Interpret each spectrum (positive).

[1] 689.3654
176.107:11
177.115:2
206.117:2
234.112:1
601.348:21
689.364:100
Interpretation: Tentative formulas, best first: C36H53N2O11+, score 0.09. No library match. tR 5.5 min.

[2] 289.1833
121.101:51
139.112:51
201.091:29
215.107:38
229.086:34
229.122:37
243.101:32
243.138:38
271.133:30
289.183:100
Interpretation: By mass alone: 139.112 C9H15O+. Formula: undetermined. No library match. tR 5.3 min.

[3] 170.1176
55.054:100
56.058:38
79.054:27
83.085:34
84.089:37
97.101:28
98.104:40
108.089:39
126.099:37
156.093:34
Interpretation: The ion is C9H16NO2+. May be an in-source fragment. Some main peaks are unassigned, so the spectrum may be mixed. tR 5.3 min.

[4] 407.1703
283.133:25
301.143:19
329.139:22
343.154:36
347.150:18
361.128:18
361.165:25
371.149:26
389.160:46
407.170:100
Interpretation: Likely formula C21H26O8 ([M+H]+, ion C21H27O8+). tR 5.4 min.
Peak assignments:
- m/z 283.133 C18H19O3+
- m/z 301.143 C18H21O4+
- m/z 329.139 C19H21O5+
- m/z 343.154 C20H23O5+
- m/z 361.128 C19H21O7+
- m/z 361.165 C20H25O6+
- m/z 371.149 C21H23O6+
- m/z 407.170 C21H27O8+ precursor

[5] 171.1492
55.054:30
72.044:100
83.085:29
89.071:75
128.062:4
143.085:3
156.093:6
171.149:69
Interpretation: Likely formula C9H18N2O ([M+H]+, ion C9H19N2O+). tR 5.4 min.
Peak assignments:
- m/z 55.054 C4H7+
- m/z 72.044 C3H6NO+
- m/z 83.085 C6H11+
- m/z 89.071 C3H9N2O+
- m/z 171.149 C9H19N2O+ precursor
Structure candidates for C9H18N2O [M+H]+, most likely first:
- 3-Cyclohexyl-1,1-dimethylurea, CN(C)C(=O)NC1CCCCC1 0.28
- not listed 0.72

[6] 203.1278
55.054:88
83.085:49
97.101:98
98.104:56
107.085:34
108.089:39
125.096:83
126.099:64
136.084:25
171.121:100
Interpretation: The ion is C10H19O4+. tR 5.3 min.
Peak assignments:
- m/z 55.054 C4H7+
- m/z 83.085 C6H11+
- m/z 97.101 C7H13+
- m/z 107.085 C8H11+
- m/z 125.096 C8H13O+

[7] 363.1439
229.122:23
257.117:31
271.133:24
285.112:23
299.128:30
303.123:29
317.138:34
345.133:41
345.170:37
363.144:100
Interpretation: Likely formula C19H22O7 ([M+H]+, ion C19H23O7+). tR 5.4 min.
Peak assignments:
- m/z 229.122 C15H17O2+
- m/z 257.117 C16H17O3+
- m/z 271.133 C17H19O3+
- m/z 285.112 C17H17O4+
- m/z 299.128 C18H19O4+
- m/z 303.123 C17H19O5+
- m/z 317.138 C18H21O5+
- m/z 345.133 C19H21O6+
- m/z 363.144 C19H23O7+ precursor

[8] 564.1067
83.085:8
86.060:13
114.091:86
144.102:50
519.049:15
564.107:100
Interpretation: Neutral losses: C2H7N to 519.049. By mass alone: 144.102 C7H14NO2+, 114.091 C6H12NO+, 86.060 C4H8NO+, 83.085 C6H11+. Formula: undetermined. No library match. tR 5.5 min.

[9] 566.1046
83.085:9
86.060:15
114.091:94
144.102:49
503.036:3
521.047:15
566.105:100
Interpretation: By mass alone: 144.102 C7H14NO2+, 114.091 C6H12NO+, 86.060 C4H8NO+, 83.085 C6H11+. Formula: undetermined. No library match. tR 5.5 min.

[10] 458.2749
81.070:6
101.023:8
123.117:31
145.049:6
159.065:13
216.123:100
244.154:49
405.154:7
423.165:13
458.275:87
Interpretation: [M+H]+ of C23H39NO8; best candidate, uncertain: CCCOC(=O)CCC(=O)OC1CC(C)(C)N(CCOC(=O)CCC(=O)OC)C(C)(C)C1. Class: Carboxylic acids and derivatives. tR 5.4 min.
Peak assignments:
- m/z 81.070 C6H9+
- m/z 101.023 C4H5O3+
- m/z 123.117 C9H15+
- m/z 145.049 C6H9O4+
- m/z 159.065 C7H11O4+
- m/z 216.123 C10H18NO4+
- m/z 244.154 C12H22NO4+
- m/z 458.275 C23H40NO8+ precursor
Structure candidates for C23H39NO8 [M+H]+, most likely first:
- CCCOC(=O)CCC(=O)OC1CC(C)(C)N(CCOC(=O)CCC(=O)OC)C(C)(C)C1 0.62
- not listed 0.38

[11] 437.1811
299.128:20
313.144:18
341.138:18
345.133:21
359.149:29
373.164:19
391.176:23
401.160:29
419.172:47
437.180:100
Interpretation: Likely formula C22H28O9 ([M+H]+, ion C22H29O9+). tR 5.5 min.
Peak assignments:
- m/z 299.128 C18H19O4+
- m/z 313.144 C19H21O4+
- m/z 341.138 C20H21O5+
- m/z 345.133 C19H21O6+
- m/z 359.149 C20H23O6+
- m/z 373.164 C21H25O6+
- m/z 391.176 C21H27O7+
- m/z 401.160 C22H25O7+
- m/z 437.180 C22H29O9+ precursor

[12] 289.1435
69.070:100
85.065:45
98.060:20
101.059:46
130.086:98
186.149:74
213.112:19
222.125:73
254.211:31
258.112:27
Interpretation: Tentative composition C17H21O4+. tR 5.5 min.
Peak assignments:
- m/z 69.070 C5H9+
- m/z 85.065 C5H9O+
- m/z 101.059 C5H9O2+
- m/z 213.112 C11H17O4+
- m/z 222.125 C13H18O3+•

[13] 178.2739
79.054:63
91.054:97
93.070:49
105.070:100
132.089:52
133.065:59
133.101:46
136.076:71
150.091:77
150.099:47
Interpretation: Formula: undetermined. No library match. tR 5.5 min.

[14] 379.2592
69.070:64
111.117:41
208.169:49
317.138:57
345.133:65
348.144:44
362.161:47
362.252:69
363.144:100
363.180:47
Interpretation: By mass alone: 111.117 C8H15+, 69.070 C5H9+. Formula: undetermined. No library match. tR 5.5 min.

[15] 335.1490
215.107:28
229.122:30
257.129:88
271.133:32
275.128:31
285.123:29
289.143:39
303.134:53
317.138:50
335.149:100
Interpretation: Tentative composition C18H23O6+. tR 5.5 min.
Peak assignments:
- m/z 215.107 C14H15O2+
- m/z 229.122 C15H17O2+
- m/z 271.133 C17H19O3+
- m/z 275.128 C16H19O4+
- m/z 289.143 C17H21O4+
- m/z 317.138 C18H21O5+
- m/z 335.149 C18H23O6+ precursor

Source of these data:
MS platform: Orbitrap Fusion Lumos
Preparation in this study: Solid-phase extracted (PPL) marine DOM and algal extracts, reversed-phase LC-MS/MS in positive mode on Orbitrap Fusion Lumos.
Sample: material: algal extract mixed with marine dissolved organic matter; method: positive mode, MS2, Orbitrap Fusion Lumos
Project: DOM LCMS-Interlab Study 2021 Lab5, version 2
